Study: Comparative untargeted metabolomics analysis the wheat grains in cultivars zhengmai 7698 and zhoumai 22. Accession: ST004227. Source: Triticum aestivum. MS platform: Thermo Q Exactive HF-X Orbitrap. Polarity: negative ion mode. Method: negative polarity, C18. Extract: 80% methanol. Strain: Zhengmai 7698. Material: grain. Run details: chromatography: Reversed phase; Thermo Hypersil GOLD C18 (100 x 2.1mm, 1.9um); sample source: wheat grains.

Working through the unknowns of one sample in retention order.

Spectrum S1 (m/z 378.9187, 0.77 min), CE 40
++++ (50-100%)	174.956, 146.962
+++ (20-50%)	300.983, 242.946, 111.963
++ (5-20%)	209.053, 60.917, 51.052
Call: Likely inorganic or metal-containing ion. A better scan would help confirm this.

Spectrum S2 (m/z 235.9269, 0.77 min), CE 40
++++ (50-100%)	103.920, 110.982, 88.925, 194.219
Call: Likely inorganic or metal-containing ion.

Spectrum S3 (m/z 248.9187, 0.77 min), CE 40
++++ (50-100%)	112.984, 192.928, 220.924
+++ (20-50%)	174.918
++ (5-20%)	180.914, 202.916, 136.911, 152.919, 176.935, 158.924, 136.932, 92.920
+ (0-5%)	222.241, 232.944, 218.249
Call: Likely inorganic or metal-containing ion. The spectrum may be mixed.

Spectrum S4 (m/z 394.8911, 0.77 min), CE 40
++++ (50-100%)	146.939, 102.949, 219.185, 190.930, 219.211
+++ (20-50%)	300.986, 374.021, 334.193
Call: Likely inorganic or metal-containing ion. A better scan would help confirm this.

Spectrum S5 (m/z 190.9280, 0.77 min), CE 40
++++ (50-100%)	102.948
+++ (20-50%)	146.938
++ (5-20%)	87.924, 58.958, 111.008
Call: Likely inorganic or metal-containing ion.

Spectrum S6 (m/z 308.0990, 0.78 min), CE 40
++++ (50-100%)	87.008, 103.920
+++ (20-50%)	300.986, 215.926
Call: Composition C11H18NO9-; not identified further. Some main peaks are unassigned, so the spectrum may be mixed. The spectrum may be mixed.

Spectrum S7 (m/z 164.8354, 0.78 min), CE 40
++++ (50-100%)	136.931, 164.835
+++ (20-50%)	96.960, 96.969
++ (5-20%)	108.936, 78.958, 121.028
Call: Likely inorganic or metal-containing ion. The spectrum may be mixed.

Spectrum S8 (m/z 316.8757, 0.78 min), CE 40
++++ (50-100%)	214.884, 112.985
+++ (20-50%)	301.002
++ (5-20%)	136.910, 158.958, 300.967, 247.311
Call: Likely inorganic or metal-containing ion. The spectrum may be mixed.

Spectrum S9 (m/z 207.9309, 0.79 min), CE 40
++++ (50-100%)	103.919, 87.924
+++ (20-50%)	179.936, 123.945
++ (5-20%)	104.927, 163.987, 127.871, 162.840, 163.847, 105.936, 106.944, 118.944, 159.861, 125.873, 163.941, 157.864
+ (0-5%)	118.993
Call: Likely inorganic or metal-containing ion.

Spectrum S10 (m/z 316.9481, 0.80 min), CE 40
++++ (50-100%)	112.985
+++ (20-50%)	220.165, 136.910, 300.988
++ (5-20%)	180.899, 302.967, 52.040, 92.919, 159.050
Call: Likely inorganic or metal-containing ion. A better scan would help confirm this.

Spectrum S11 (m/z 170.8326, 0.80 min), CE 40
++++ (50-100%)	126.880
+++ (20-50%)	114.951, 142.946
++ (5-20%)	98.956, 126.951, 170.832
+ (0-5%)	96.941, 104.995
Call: Likely inorganic or metal-containing ion. The spectrum may be mixed.

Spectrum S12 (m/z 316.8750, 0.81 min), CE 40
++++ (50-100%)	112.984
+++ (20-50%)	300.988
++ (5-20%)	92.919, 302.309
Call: Likely inorganic or metal-containing ion. The spectrum may be mixed.

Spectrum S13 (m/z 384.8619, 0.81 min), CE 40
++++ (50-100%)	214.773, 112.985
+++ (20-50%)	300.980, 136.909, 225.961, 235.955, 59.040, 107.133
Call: Likely inorganic or metal-containing ion. The spectrum may be mixed.

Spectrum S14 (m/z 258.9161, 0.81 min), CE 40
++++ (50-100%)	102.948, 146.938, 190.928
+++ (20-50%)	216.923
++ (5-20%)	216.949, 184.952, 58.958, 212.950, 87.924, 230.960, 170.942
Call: Likely inorganic or metal-containing ion.

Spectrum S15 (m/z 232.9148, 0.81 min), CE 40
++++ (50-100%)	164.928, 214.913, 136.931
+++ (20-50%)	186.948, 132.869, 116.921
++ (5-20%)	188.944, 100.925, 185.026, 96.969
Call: Likely inorganic or metal-containing ion. The spectrum may be mixed.

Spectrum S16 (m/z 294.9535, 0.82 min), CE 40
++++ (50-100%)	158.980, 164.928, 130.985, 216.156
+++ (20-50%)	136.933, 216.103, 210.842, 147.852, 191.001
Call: Likely inorganic or metal-containing ion.

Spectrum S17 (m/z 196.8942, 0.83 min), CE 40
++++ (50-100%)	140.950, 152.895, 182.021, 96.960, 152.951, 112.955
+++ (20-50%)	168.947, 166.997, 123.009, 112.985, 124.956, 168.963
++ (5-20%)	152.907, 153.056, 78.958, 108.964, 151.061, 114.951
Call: Likely inorganic or metal-containing ion. The spectrum may be mixed.

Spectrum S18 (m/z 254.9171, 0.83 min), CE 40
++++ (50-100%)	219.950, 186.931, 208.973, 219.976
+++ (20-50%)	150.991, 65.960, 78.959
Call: Likely inorganic or metal-containing ion. The spectrum may be mixed.

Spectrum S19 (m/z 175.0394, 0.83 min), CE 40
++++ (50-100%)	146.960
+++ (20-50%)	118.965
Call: Ion formula probably C10H7O3-. Another ion of the same compound would help confirm this. Some main peaks are unassigned, so the spectrum may be mixed. The spectrum may be mixed.

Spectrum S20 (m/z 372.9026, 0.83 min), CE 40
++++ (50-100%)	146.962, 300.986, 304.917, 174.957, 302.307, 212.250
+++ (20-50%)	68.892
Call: Likely inorganic or metal-containing ion. A better scan would help confirm this.

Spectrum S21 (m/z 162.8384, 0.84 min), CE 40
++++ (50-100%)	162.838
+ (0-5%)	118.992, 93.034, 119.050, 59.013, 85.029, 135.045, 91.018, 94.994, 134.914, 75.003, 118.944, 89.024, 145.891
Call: Unknown.

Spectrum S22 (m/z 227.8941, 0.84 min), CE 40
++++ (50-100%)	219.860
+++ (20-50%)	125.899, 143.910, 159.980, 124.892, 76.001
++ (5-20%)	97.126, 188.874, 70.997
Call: Likely inorganic or metal-containing ion.

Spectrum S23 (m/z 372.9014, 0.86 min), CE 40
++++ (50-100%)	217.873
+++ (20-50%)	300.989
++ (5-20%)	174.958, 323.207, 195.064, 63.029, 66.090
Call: Likely inorganic or metal-containing ion. A better scan would help confirm this.

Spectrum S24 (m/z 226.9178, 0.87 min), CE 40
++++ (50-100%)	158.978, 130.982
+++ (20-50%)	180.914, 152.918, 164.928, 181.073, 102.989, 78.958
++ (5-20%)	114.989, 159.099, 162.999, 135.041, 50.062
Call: Likely inorganic or metal-containing ion. The spectrum may be mixed.

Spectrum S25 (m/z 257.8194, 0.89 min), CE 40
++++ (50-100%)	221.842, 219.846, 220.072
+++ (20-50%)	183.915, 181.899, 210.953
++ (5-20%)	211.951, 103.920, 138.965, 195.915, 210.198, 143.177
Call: Likely inorganic or metal-containing ion. The spectrum may be mixed.
